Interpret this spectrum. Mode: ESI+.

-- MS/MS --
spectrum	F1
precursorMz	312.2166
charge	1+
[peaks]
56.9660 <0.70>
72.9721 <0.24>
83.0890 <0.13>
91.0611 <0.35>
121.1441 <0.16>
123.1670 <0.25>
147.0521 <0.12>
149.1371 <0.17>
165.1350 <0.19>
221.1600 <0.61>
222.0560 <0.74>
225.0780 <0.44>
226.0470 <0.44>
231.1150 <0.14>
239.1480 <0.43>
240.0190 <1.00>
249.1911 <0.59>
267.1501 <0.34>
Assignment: Best ion formula, uncertain: C17H30NO4+. This ion alone may not settle the call. Much of the strong signal is not assigned to this ion. tR 28.1 min.

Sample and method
Source: Homo sapiens
Mass spectrometer: Orbitrap Eclipse
Material: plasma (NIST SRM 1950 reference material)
Method: MS/MS in quadrupole linear ion trap
Dataset: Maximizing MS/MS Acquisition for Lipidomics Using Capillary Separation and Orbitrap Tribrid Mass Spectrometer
Tags: lipidomics, nanoLC, tribrid instrument
